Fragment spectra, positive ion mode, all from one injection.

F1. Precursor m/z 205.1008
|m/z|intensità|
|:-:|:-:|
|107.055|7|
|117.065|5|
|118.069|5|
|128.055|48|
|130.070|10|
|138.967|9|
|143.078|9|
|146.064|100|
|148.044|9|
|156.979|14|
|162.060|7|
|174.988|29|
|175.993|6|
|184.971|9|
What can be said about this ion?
Tentative formulas, best first: C8H17N2O2S+ (score 0.12, explains 50%). Eluted at 75 s.

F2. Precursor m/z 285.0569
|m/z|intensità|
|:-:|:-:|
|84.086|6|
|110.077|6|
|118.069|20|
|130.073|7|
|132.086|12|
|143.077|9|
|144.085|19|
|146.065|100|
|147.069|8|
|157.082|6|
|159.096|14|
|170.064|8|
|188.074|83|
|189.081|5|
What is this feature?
The ion is C11H13N2O5S+. Some main peaks are unassigned, so the spectrum may be mixed. Eluted at 60 s.

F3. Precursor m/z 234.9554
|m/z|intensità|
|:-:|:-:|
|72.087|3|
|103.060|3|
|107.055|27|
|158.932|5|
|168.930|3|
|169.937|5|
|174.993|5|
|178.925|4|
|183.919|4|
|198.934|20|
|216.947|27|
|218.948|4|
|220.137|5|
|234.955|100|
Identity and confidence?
Likely inorganic or metal-containing ion. Eluted at 87 s.

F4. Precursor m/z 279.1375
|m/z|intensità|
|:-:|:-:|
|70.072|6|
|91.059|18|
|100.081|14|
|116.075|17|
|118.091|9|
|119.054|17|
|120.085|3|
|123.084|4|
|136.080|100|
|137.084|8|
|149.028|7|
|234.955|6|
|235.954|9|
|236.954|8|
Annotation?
Ion formula probably C14H19N2O4+. This spectrum alone may not be enough to confirm it. Some main peaks are unassigned, so the spectrum may be mixed. Eluted at 104 s.

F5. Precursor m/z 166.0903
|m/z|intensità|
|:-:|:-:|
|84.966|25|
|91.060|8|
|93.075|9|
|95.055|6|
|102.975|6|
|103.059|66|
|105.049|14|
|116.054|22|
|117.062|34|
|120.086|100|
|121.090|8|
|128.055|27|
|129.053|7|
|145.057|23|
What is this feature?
Precursor loses CH2O2 to 120.086. Tentative formulas, best first: C6H16NO2S+ (score 0.43, explains 44%). Eluted at 78 s.

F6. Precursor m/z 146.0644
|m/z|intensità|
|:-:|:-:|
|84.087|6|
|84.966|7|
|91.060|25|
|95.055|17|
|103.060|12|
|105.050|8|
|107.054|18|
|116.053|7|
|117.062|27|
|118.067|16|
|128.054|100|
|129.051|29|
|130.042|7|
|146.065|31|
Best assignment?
Likely formula C6H11NOS ([M+H]+, ion C6H12NOS+). This scan alone may not settle the call. Eluted at 70 s.
Peak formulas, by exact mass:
  146.065 = C6H12NOS+ precursor
  128.054 = C6H10NS+
  116.053 = C5H10NS+
  107.054 = C4H11OS+

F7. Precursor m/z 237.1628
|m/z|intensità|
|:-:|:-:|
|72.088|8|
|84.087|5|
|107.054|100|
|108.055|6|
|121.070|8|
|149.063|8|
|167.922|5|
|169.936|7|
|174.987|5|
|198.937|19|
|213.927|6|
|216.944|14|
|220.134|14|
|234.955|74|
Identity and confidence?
Ion formula probably C13H21N2O2+. This spectrum alone may not be enough to confirm it. Some main peaks are unassigned, so the spectrum may be mixed. Eluted at 91 s.

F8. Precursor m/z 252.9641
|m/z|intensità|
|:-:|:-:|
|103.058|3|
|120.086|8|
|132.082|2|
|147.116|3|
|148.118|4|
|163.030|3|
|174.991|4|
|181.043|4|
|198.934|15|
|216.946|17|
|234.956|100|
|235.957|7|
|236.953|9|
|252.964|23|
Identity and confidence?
Likely inorganic or metal-containing ion. Eluted at 106 s.

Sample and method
Organism: Mus musculus
MS platform: impact
Latitude and longitude as deposited: 32.84 N, 117.26 W
Extract: 50% methanol
Time: day 7 post-infection
Health: healthy
Method: LC-MS C18 positive ESI, maXis Impact
Infection phase: post
Material: feces
Treatment: uninfected control
Keywords: Chagas, fecal, Trypanosoma cruzi
